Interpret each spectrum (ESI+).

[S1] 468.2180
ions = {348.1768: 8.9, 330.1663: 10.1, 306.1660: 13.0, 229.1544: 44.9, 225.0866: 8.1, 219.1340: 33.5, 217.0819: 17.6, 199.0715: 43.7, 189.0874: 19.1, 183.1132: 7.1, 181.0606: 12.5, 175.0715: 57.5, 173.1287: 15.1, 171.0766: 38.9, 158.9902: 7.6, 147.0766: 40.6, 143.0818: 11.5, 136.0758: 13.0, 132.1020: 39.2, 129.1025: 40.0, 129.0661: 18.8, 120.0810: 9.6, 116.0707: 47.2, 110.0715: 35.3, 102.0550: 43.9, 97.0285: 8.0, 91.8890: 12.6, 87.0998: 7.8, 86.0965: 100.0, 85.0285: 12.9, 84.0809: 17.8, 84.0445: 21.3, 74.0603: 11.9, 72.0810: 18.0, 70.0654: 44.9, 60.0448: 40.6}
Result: Ion C18H34N3O11+, likely [M+H]+ of C18H33N3O11; structure open. Observed at 1.2 min.
Fragment ions: 60.0448: C2H6NO+; 70.0654: C4H8N+; 72.0810: C4H10N+; 74.0603: C3H8NO+; 84.0445: C4H6NO+; 84.0809: C5H10N+; 85.0285: C4H5O2+; 86.0965: C5H12N+; 97.0285: C5H5O2+; 102.0550: C4H8NO2+; 110.0715: C5H8N3+; 116.0707: C5H10NO2+; 120.0810: C8H10N+; 129.0661: C5H9N2O2+; 129.1025: C6H13N2O+; 132.1020: C6H14NO2+; 136.0758: C8H10NO+; 143.0818: C6H11N2O2+; 147.0766: C5H11N2O3+; 171.0766: C7H11N2O3+; 173.1287: C8H17N2O2+; 175.0715: C6H11N2O4+; 181.0606: C8H9N2O3+; 183.1132: C9H15N2O2+; 189.0874: C7H13N2O4+; 199.0715: C8H11N2O4+; 217.0819: C8H13N2O5+; 219.1340: C9H19N2O4+; 225.0866: C10H13N2O4+; 229.1544: C11H21N2O3+; 306.1660: C12H24N3O6+; 330.1663: C14H24N3O6+; 348.1768: C14H26N3O7+

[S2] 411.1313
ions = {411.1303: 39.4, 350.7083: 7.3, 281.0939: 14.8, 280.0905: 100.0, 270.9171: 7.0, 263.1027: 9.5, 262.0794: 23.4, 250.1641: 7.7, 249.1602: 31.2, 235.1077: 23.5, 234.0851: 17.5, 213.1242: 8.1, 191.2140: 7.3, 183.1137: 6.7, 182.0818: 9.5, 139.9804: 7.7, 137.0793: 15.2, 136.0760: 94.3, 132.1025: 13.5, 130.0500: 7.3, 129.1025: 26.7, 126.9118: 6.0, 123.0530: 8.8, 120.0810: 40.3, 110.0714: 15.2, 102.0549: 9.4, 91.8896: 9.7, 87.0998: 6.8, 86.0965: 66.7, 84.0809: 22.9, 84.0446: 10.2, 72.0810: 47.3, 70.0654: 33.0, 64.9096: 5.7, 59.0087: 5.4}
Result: Best ion formula, uncertain: C15H24N4NaO6S+. Observed at 1.2 min.
Possible structures for C15H24N4O6S [M+Na]+ (probability): 0.16 CSCCC(NC(=O)C(CCC(N)=O)NC(=O)C1CCC(=O)N1)C(=O)O (in silico); 0.84 something else
Fragment ions: 70.0654: C4H8N+; 72.0810: C4H10N+; 84.0446: C4H6NO+; 84.0809: C5H10N+; 86.0965: C5H12N+; 102.0549: C4H8NO2+; 110.0714: C5H8N3+; 120.0810: C8H10N+; 123.0530: C4H8N2NaO+; 129.1025: C6H13N2O+; 130.0500: C5H8NO3+; 132.1025: C6H14NO2+; 136.0760: C8H10NO+; 182.0818: C9H12NO3+; 213.1242: C10H17N2O3+; 234.0851: C9H13N3NaO3+; 235.1077: C12H15N2O3+; 249.1602: C14H21N2O2+; 262.0794: C10H13N3NaO4+; 263.1027: C13H15N2O4+; 280.0905: C10H15N3NaO5+; 411.1303: C15H24N4NaO6S+ precursor

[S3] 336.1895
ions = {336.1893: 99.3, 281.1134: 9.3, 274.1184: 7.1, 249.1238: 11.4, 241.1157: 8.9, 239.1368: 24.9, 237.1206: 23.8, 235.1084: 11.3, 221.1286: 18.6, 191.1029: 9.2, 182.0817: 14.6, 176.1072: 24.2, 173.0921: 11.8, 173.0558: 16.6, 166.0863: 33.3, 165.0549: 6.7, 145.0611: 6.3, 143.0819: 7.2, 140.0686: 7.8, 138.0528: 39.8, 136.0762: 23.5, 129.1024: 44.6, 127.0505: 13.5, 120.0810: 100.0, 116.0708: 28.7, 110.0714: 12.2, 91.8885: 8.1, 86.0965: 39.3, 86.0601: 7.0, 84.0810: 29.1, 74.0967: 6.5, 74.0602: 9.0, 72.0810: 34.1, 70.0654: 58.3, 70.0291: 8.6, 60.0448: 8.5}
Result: Tentatively Pro-Val-Val, CC(C)C(NC(=O)C(NC(=O)C1CCCN1)C(C)C)C(=O)O or a related isomer (C15H27N3O4, [M+Na]+). Another ion of the same compound would help confirm this. Observed at 1.2 min.
Fragment ions: 60.0448: C2H6NO+; 70.0291: C3H4NO+; 70.0654: C4H8N+; 72.0810: C4H10N+; 74.0602: C3H8NO+; 74.0967: C4H12N+; 84.0810: C5H10N+; 86.0601: C4H8NO+; 86.0965: C5H12N+; 110.0714: C5H8N3+; 116.0708: C5H10NO2+; 120.0810: C8H10N+; 127.0505: C5H7N2O2+; 129.1024: C6H13N2O+; 136.0762: C8H10NO+; 138.0528: C5H9NNaO2+; 140.0686: C5H11NNaO2+; 143.0819: C6H11N2O2+; 145.0611: C5H9N2O3+; 165.0549: C9H9O3+; 166.0863: C9H12NO2+; 173.0558: C6H9N2O4+; 173.0921: C7H13N2O3+; 176.1072: C11H14NO+; 182.0817: C9H12NO3+; 191.1029: C7H15N2O4+; 221.1286: C12H17N2O2+; 235.1084: C12H15N2O3+; 237.1206: C10H18N2NaO3+; 239.1368: C10H20N2NaO3+; 241.1157: C9H18N2NaO4+; 249.1238: C13H17N2O3+; 336.1893: C15H27N3NaO4+ precursor

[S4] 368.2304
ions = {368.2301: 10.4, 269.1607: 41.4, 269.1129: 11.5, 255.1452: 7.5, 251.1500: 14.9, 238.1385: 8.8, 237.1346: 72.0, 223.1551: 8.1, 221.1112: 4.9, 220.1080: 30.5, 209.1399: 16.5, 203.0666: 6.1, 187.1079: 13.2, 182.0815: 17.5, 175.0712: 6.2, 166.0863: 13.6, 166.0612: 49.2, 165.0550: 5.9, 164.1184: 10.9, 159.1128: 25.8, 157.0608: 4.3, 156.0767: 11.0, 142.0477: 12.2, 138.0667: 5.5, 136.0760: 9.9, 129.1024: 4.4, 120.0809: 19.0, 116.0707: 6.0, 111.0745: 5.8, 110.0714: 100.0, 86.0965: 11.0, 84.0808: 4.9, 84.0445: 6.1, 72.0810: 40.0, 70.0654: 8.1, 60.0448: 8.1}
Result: Tentatively CC(C)CC(NC(=O)C(Cc1cnc[nH]1)NC(=O)C(N)C(C)C)C(=O)O or a related isomer (C17H29N5O4, [M+H]+). Class: Polypeptides. Observed at 1.3 min.
Possible structures for C17H29N5O4 [M+H]+ (probability): 0.12 CCC(C)C(NC(=O)C(Cc1cnc[nH]1)NC(=O)C(N)C(C)C)C(=O)O; 0.12 CC(C)CC(NC(=O)C(Cc1cnc[nH]1)NC(=O)C(N)C(C)C)C(=O)O; 0.76 something else
Fragment ions: 60.0448: C2H6NO+; 70.0654: C4H8N+; 72.0810: C4H10N+; 84.0445: C4H6NO+; 84.0808: C5H10N+; 86.0965: C5H12N+; 110.0714: C5H8N3+; 116.0707: C5H10NO2+; 120.0809: C8H10N+; 129.1024: C6H13N2O+; 136.0760: C8H10NO+; 138.0667: C6H8N3O+; 142.0477: C4H6N4O2+•; 156.0767: C6H10N3O2+; 157.0608: C6H9N2O3+; 159.1128: C7H15N2O2+; 164.1184: C9H14N3+; 165.0550: C9H9O3+; 166.0612: C7H8N3O2+; 166.0863: C9H12NO2+; 175.0712: C6H11N2O4+; 182.0815: C9H12NO3+; 187.1079: C8H15N2O3+; 209.1399: C10H17N4O+; 220.1080: C11H14N3O2+; 223.1551: C11H19N4O+; 237.1346: C11H17N4O2+; 251.1500: C12H19N4O2+; 255.1452: C11H19N4O3+; 269.1129: C10H15N5O4+•; 269.1607: C12H21N4O3+; 368.2301: C17H30N5O4+ precursor

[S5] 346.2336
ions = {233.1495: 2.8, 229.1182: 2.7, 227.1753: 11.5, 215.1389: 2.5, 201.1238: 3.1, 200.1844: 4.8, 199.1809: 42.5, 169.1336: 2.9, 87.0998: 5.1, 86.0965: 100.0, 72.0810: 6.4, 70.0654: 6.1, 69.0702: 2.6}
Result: Tentatively Leu-Leu-Thr, CC(C)CC(N)C(=O)NC(CC(C)C)C(=O)NC(C(=O)O)C(C)O or a related isomer (C16H31N3O5, [M+H]+). Class: Polypeptides. Observed at 1.3 min.
Fragment ions: 70.0654: C4H8N+; 72.0810: C4H10N+; 86.0965: C5H12N+; 199.1809: C11H23N2O+; 227.1753: C12H23N2O2+

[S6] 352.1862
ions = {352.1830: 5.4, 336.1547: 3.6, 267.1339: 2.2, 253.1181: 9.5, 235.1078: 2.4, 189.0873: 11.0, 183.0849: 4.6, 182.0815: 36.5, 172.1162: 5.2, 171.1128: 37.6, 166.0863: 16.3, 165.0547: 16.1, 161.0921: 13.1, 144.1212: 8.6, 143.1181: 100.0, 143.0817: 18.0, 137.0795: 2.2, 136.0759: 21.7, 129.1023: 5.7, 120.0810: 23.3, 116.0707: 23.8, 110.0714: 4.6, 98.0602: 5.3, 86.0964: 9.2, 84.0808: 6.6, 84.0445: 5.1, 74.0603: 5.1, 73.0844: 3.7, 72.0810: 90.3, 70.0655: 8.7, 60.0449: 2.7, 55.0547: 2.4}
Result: Tentatively Ala-Val-Tyr, CC(N)C(=O)NC(C(=O)NC(Cc1ccc(O)cc1)C(=O)O)C(C)C or a related isomer (C17H25N3O5, [M+H]+). Class: Polypeptides. Observed at 1.3 min.
Possible structures for C17H25N3O5 [M+H]+ (probability): 0.51 Ala-Val-Tyr, CC(N)C(=O)NC(C(=O)NC(Cc1ccc(O)cc1)C(=O)O)C(C)C; 0.10 Val-Ala-Tyr, CC(NC(=O)C(N)C(C)C)C(=O)NC(Cc1ccc(O)cc1)C(=O)O; 0.08 Gly-Leu-Tyr, CC(C)CC(NC(=O)CN)C(=O)NC(Cc1ccc(O)cc1)C(=O)O; 0.31 something else
Fragment ions: 70.0655: C4H8N+; 72.0810: C4H10N+; 74.0603: C3H8NO+; 84.0445: C4H6NO+; 84.0808: C5H10N+; 86.0964: C5H12N+; 98.0602: C5H8NO+; 110.0714: C5H8N3+; 116.0707: C5H10NO2+; 120.0810: C8H10N+; 129.1023: C6H13N2O+; 136.0759: C8H10NO+; 143.0817: C6H11N2O2+; 143.1181: C7H15N2O+; 161.0921: C6H13N2O3+; 165.0547: C9H9O3+; 166.0863: C9H12NO2+; 171.1128: C8H15N2O2+; 182.0815: C9H12NO3+; 189.0873: C7H13N2O4+; 253.1181: C12H17N2O4+; 352.1830: C17H26N3O5+ precursor

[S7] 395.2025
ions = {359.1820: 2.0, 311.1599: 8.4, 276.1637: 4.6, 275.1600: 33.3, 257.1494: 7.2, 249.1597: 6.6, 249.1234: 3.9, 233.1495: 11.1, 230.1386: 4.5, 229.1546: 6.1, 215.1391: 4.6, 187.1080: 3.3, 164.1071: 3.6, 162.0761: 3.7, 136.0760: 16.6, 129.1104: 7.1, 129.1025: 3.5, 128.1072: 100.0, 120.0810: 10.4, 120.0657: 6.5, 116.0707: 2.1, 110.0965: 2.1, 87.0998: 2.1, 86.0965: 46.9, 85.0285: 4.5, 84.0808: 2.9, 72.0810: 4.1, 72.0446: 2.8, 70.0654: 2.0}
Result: Best ion formula, uncertain: C16H31N2O9+. Observed at 1.3 min.
Fragment ions: 72.0810: C4H10N+; 85.0285: C4H5O2+; 86.0965: C5H12N+; 120.0657: C4H10NO3+; 120.0810: C8H10N+; 128.1072: C7H14NO+; 136.0760: C8H10NO+; 215.1391: C10H19N2O3+; 229.1546: C11H21N2O3+; 230.1386: C11H20NO4+; 233.1495: C10H21N2O4+; 249.1597: C14H21N2O2+; 257.1494: C12H21N2O4+; 275.1600: C12H23N2O5+; 311.1599: C15H23N2O5+

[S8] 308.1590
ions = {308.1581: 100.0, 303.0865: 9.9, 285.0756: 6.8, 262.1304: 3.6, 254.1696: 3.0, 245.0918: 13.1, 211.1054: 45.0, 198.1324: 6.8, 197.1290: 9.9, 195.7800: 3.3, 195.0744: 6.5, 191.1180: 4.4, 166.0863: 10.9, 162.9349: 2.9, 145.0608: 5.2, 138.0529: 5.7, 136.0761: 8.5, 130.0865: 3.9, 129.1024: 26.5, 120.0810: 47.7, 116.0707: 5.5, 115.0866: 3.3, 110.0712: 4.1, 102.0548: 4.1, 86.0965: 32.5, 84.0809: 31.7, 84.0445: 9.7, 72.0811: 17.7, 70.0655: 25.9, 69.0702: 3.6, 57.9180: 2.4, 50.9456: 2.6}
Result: Ion C13H23N3NaO4+, likely [M+Na]+ of C13H23N3O4; structure open. Observed at 1.3 min.
Fragment ions: 69.0702: C5H9+; 70.0655: C4H8N+; 72.0811: C4H10N+; 84.0445: C4H6NO+; 84.0809: C5H10N+; 86.0965: C5H12N+; 102.0548: C4H8NO2+; 110.0712: C5H8N3+; 115.0866: C5H11N2O+; 116.0707: C5H10NO2+; 120.0810: C8H10N+; 129.1024: C6H13N2O+; 130.0865: C6H12NO2+; 136.0761: C8H10NO+; 138.0529: C5H9NNaO2+; 145.0608: C5H9N2O3+; 166.0863: C9H12NO2+; 191.1180: C11H15N2O+; 195.0744: C7H12N2NaO3+; 197.1290: C10H17N2O2+; 211.1054: C8H16N2NaO3+; 308.1581: C13H23N3NaO4+ precursor

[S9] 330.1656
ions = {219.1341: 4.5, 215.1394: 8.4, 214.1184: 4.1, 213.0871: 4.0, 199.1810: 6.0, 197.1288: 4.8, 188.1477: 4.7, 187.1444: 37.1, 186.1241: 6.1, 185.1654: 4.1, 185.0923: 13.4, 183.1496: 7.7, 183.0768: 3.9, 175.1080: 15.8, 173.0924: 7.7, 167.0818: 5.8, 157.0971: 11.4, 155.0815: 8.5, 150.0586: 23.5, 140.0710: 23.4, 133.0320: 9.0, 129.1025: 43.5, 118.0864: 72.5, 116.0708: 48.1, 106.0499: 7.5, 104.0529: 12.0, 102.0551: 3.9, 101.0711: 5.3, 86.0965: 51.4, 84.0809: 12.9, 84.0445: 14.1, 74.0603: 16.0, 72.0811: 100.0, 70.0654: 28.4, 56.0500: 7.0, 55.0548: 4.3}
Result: Best ion formula, uncertain: C14H24N3O6+. Observed at 1.3 min.
Fragment ions: 55.0548: C4H7+; 56.0500: C3H6N+; 70.0654: C4H8N+; 72.0811: C4H10N+; 74.0603: C3H8NO+; 84.0445: C4H6NO+; 84.0809: C5H10N+; 86.0965: C5H12N+; 101.0711: C4H9N2O+; 106.0499: C3H8NO3+; 116.0708: C5H10NO2+; 118.0864: C5H12NO2+; 129.1025: C6H13N2O+; 140.0710: C7H10NO2+; 155.0815: C7H11N2O2+; 157.0971: C7H13N2O2+; 167.0818: C8H11N2O2+; 173.0924: C7H13N2O3+; 175.1080: C7H15N2O3+; 183.1496: C10H19N2O+; 185.0923: C8H13N2O3+; 185.1654: C10H21N2O+; 186.1241: C8H16N3O2+; 187.1444: C9H19N2O2+; 197.1288: C10H17N2O2+; 199.1810: C11H23N2O+; 213.0871: C9H13N2O4+; 214.1184: C9H16N3O3+; 215.1394: C10H19N2O3+; 219.1341: C9H19N2O4+

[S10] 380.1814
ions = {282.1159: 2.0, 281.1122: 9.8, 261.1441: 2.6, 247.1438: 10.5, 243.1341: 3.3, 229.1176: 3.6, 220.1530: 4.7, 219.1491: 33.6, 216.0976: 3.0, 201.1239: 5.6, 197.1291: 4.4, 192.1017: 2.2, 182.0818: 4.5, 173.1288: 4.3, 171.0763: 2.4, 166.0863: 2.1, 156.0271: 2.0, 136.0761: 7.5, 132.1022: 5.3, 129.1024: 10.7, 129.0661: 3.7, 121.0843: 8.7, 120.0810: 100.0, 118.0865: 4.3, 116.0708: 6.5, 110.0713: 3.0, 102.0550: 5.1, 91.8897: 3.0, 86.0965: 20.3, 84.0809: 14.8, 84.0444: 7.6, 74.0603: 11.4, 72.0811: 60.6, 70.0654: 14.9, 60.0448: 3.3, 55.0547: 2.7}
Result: [M+H]+ of C18H25N3O6; probably Val-Phe-Asp, CC(C)C(N)C(=O)NC(Cc1ccccc1)C(=O)NC(CC(=O)O)C(=O)O or a near isomer. Class: Polypeptides. Observed at 1.3 min.
Possible structures for C18H25N3O6 [M+H]+ (probability): 0.70 Val-Phe-Asp, CC(C)C(N)C(=O)NC(Cc1ccccc1)C(=O)NC(CC(=O)O)C(=O)O; 0.30 something else
Fragment ions: 70.0654: C4H8N+; 72.0811: C4H10N+; 74.0603: C3H8NO+; 84.0444: C4H6NO+; 84.0809: C5H10N+; 86.0965: C5H12N+; 102.0550: C4H8NO2+; 116.0708: C5H10NO2+; 118.0865: C5H12NO2+; 120.0810: C8H10N+; 129.1024: C6H13N2O+; 132.1022: C6H14NO2+; 136.0761: C8H10NO+; 173.1288: C8H17N2O2+; 182.0818: C9H12NO3+; 197.1291: C10H17N2O2+; 201.1239: C9H17N2O3+; 219.1491: C13H19N2O+; 247.1438: C14H19N2O2+

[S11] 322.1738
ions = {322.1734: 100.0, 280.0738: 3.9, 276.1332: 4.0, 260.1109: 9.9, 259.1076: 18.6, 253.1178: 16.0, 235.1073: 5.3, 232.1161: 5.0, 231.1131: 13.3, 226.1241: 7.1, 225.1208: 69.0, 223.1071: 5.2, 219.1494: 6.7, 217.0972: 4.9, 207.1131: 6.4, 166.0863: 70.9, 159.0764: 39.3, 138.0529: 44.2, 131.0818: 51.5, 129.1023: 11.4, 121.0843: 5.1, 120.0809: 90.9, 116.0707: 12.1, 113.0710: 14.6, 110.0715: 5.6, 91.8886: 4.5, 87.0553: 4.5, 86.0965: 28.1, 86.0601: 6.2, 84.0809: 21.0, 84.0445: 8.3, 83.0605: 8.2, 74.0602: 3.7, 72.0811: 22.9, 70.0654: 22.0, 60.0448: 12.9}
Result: Ion C14H25N3NaO4+, likely [M+Na]+ of C14H25N3O4; structure open. This scan alone may not settle the call. Observed at 1.3 min.
Fragment ions: 60.0448: C2H6NO+; 70.0654: C4H8N+; 72.0811: C4H10N+; 74.0602: C3H8NO+; 83.0605: C4H7N2+; 84.0445: C4H6NO+; 84.0809: C5H10N+; 86.0601: C4H8NO+; 86.0965: C5H12N+; 87.0553: C3H7N2O+; 110.0715: C5H8N3+; 113.0710: C5H9N2O+; 116.0707: C5H10NO2+; 120.0809: C8H10N+; 129.1023: C6H13N2O+; 131.0818: C5H11N2O2+; 138.0529: C5H9NNaO2+; 159.0764: C6H11N2O3+; 166.0863: C9H12NO2+; 207.1131: C11H15N2O2+; 217.0972: C12H13N2O2+; 219.1494: C13H19N2O+; 223.1071: C11H15N2O3+; 225.1208: C9H18N2NaO3+; 231.1131: C13H15N2O2+; 235.1073: C12H15N2O3+; 253.1178: C12H17N2O4+; 322.1734: C14H25N3NaO4+ precursor

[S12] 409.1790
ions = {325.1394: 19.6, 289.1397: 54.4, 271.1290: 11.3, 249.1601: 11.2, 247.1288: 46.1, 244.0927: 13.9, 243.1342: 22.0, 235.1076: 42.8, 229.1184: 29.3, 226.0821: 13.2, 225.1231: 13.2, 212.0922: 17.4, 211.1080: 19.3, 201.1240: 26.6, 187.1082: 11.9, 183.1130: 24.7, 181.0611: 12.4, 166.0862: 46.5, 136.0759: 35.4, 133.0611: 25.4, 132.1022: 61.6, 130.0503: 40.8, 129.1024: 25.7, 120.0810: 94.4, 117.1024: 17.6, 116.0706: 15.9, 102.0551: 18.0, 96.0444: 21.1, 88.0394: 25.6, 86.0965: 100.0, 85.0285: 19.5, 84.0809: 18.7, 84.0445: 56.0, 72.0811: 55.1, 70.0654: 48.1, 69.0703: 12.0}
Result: Candidate ion formulas, none certain: C20H29N2O5S+, score 0.72. The first would be C20H28N2O5S as [M+H]+. If C20H29N2O5S+: peaks explained: 271.1290 C12H19N2O5+, 249.1601 C14H21N2O2+, 247.1288 C10H19N2O5+, 243.1342 C11H19N2O4+, 235.1076 C12H15N2O3+, 229.1184 C10H17N2O4+, 225.1231 C11H17N2O3+, 212.0922 C10H14NO4+, 211.1080 C10H15N2O3+, 201.1240 C9H17N2O3+, 187.1082 C8H15N2O3+, 183.1130 C9H15N2O2+, 181.0611 C8H9N2O3+, 166.0862 C9H12NO2+, 136.0759 C8H10NO+, 133.0611 C4H9N2O3+, 132.1022 C6H14NO2+, 130.0503 C5H8NO3+, 129.1024 C6H13N2O+, 120.0810 C8H10N+, 117.1024 C5H13N2O+, 116.0706 C5H10NO2+, 102.0551 C4H8NO2+, 96.0444 C5H6NO+, 88.0394 C3H6NO2+, 86.0965 C5H12N+, 85.0285 C4H5O2+, 84.0809 C5H10N+, 84.0445 C4H6NO+, 72.0811 C4H10N+, 70.0654 C4H8N+, 69.0703 C5H9+. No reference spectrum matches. Observed at 1.3 min.

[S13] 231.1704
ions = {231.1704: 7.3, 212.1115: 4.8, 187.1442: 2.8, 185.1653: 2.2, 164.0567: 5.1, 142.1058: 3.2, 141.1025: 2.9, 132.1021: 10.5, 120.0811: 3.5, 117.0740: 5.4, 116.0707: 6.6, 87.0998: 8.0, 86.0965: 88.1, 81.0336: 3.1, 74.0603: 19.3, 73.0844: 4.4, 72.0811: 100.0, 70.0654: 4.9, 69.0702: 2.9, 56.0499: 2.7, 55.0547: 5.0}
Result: Ion C11H23N2O3+, likely [M+H]+ of C11H22N2O3; structure open. Class: Carboxylic acids and derivatives. Observed at 1.4 min.
Possible structures for C11H22N2O3 [M+H]+ (probability): 0.13 Valylleucine, CC(C)CC(NC(=O)C(N)C(C)C)C(=O)O; 0.09 ValylIsoleucine, CCC(C)C(NC(=O)C(N)C(C)C)C(=O)O; 0.78 something else
Fragment ions: 55.0547: C4H7+; 70.0654: C4H8N+; 72.0811: C4H10N+; 74.0603: C3H8NO+; 86.0965: C5H12N+; 116.0707: C5H10NO2+; 132.1021: C6H14NO2+; 231.1704: C11H23N2O3+ precursor

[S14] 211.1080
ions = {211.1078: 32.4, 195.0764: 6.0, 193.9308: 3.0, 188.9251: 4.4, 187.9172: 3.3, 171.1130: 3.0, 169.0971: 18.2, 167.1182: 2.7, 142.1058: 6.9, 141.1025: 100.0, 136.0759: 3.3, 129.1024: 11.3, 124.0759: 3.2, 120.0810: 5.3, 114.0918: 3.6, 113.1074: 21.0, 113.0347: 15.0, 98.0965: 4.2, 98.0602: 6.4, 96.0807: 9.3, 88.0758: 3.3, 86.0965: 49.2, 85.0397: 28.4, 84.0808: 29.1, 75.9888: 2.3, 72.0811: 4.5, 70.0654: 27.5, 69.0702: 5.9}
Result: Best ion formula, uncertain: C10H15N2O3+. Observed at 1.4 min.
Fragment ions: 69.0702: C5H9+; 70.0654: C4H8N+; 72.0811: C4H10N+; 84.0808: C5H10N+; 85.0397: C3H5N2O+; 86.0965: C5H12N+; 96.0807: C6H10N+; 98.0602: C5H8NO+; 98.0965: C6H12N+; 113.0347: C4H5N2O2+; 113.1074: C6H13N2+; 120.0810: C8H10N+; 129.1024: C6H13N2O+; 141.1025: C7H13N2O+; 169.0971: C8H13N2O2+; 195.0764: C9H11N2O3+; 211.1078: C10H15N2O3+ precursor

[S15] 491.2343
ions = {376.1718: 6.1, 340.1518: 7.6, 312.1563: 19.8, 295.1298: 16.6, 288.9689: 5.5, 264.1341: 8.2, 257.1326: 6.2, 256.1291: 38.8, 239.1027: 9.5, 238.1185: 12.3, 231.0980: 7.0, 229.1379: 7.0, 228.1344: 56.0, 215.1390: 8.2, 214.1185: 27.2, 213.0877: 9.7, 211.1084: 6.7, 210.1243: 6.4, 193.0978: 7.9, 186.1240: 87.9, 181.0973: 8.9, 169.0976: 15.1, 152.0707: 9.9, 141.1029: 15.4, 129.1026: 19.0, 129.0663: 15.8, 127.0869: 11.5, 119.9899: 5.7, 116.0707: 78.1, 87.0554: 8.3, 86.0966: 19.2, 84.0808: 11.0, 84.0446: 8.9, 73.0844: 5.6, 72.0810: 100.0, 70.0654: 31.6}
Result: Best ion formula, uncertain: C20H35N4O10+. Another ion of the same compound would help confirm this. Observed at 1.4 min.
Fragment ions: 70.0654: C4H8N+; 72.0810: C4H10N+; 84.0446: C4H6NO+; 84.0808: C5H10N+; 86.0966: C5H12N+; 87.0554: C3H7N2O+; 116.0707: C5H10NO2+; 127.0869: C6H11N2O+; 129.0663: C5H9N2O2+; 129.1026: C6H13N2O+; 141.1029: C7H13N2O+; 152.0707: C8H10NO2+; 169.0976: C8H13N2O2+; 181.0973: C9H13N2O2+; 186.1240: C8H16N3O2+; 193.0978: C10H13N2O2+; 210.1243: C10H16N3O2+; 211.1084: C10H15N2O3+; 213.0877: C9H13N2O4+; 214.1185: C9H16N3O3+; 215.1390: C10H19N2O3+; 228.1344: C10H18N3O3+; 231.0980: C9H15N2O5+; 238.1185: C11H16N3O3+; 239.1027: C11H15N2O4+; 256.1291: C11H18N3O4+; 264.1341: C13H18N3O3+; 295.1298: C14H19N2O5+; 312.1563: C14H22N3O5+; 376.1718: C15H26N3O8+

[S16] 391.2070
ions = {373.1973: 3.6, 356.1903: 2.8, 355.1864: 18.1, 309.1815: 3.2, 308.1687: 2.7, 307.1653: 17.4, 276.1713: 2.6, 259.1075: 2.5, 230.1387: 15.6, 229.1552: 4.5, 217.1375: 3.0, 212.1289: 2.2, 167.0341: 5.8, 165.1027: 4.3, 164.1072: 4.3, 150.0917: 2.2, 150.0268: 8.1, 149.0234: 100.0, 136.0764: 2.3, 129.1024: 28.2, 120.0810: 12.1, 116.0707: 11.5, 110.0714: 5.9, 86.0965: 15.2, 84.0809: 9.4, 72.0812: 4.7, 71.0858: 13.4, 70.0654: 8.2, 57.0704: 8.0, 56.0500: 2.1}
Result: Best ion formula, uncertain: C17H31N2O8+. This spectrum alone may not be enough to confirm it. Observed at 1.4 min.
Fragment ions: 57.0704: C4H9+; 70.0654: C4H8N+; 71.0858: C5H11+; 72.0812: C4H10N+; 84.0809: C5H10N+; 86.0965: C5H12N+; 116.0707: C5H10NO2+; 120.0810: C8H10N+; 129.1024: C6H13N2O+; 149.0234: C8H5O3+; 164.1072: C10H14NO+; 165.1027: C9H13N2O+; 167.0341: C8H7O4+; 229.1552: C11H21N2O3+; 230.1387: C11H20NO4+; 307.1653: C16H23N2O4+; 355.1864: C17H27N2O6+

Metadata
Organism or sample type: Parabacteroides merdae
Mass spectrometer: Q Exactive
Preparation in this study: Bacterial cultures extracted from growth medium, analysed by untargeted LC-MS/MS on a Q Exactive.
Strain: G000433955 | Parabacteroides merdae CL03T12C32
Material: bacterial culture
Treatment: bile acids added
Time: 72 h
Title: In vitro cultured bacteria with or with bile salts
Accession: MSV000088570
